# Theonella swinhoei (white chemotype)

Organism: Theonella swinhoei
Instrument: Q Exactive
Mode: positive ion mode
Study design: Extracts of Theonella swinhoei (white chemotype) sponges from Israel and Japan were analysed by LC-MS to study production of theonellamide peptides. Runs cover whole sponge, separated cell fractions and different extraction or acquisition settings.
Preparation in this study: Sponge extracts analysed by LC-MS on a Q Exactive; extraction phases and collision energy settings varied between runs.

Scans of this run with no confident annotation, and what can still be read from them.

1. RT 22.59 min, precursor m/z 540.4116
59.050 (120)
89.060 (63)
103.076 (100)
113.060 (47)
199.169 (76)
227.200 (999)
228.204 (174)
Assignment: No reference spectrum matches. No confident formula. By mass alone: 103.076 C5H11O2+, 89.060 C4H9O2+, 59.050 C3H7O+.

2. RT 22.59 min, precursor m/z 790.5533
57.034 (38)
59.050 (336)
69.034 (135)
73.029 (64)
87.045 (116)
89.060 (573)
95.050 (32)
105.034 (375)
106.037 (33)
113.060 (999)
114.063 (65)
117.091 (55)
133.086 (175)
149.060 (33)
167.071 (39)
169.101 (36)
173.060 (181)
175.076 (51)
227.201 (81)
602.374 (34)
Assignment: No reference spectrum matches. No confident formula. By mass alone: 117.091 C6H13O2+, 113.060 C6H9O2+, 89.060 C4H9O2+, 87.045 C4H7O2+, 73.029 C3H5O2+, 69.034 C4H5O+, 59.050 C3H7O+. Often a marker: 89.060 (polyethylene glycol unit); isomers are possible.

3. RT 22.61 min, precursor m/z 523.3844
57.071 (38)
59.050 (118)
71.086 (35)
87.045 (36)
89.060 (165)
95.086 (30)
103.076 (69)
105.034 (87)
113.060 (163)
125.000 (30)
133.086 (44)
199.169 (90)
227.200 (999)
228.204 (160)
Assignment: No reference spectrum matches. No confident formula. By mass alone: 113.060 C6H9O2+, 103.076 C5H11O2+, 89.060 C4H9O2+, 59.050 C3H7O+. Often a marker: 89.060 (polyethylene glycol unit); isomers are possible.

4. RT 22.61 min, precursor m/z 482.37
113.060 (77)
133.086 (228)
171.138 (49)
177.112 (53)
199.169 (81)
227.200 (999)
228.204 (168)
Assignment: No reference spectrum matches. No confident formula. By mass alone: 113.060 C6H9O2+.

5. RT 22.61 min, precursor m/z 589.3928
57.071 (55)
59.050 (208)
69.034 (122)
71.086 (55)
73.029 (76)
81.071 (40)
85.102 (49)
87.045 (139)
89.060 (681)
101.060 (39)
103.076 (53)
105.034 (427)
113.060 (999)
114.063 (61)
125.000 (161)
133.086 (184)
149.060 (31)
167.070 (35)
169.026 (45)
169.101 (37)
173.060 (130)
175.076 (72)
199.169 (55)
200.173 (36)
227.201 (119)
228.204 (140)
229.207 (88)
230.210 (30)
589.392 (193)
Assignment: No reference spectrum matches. No confident formula. By mass alone: 113.060 C6H9O2+, 103.076 C5H11O2+, 89.060 C4H9O2+, 87.045 C4H7O2+, 73.029 C3H5O2+, 71.086 C5H11+, 69.034 C4H5O+, 59.050 C3H7O+, 57.071 C4H9+. Often a marker: 89.060 (polyethylene glycol unit); isomers are possible.

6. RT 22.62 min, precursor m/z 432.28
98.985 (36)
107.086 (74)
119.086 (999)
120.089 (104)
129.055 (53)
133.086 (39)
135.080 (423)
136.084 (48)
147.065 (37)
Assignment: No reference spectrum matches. No confident formula. By mass alone: 119.086 C9H11+, 107.086 C8H11+.

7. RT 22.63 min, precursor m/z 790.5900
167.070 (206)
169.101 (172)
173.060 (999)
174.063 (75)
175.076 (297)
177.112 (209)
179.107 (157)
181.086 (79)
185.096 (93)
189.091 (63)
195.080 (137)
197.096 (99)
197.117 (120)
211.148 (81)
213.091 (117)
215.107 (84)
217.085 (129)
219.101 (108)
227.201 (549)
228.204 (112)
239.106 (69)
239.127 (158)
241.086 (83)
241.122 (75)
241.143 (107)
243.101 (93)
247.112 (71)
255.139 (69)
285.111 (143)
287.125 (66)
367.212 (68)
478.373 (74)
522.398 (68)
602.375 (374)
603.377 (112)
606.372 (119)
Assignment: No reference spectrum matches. No confident formula. By mass alone: 169.101 C13H13+.

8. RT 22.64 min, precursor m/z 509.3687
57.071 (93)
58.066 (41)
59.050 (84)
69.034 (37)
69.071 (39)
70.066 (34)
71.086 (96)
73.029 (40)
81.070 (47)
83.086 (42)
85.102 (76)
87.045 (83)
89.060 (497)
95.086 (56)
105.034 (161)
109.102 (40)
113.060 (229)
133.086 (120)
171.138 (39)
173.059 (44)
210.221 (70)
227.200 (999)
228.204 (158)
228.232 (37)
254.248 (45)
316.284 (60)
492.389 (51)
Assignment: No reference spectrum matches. No confident formula. By mass alone: 113.060 C6H9O2+, 95.086 C7H11+, 89.060 C4H9O2+, 87.045 C4H7O2+, 85.102 C6H13+, 71.086 C5H11+, 59.050 C3H7O+, 57.071 C4H9+. Often a marker: 89.060 (polyethylene glycol unit); isomers are possible.
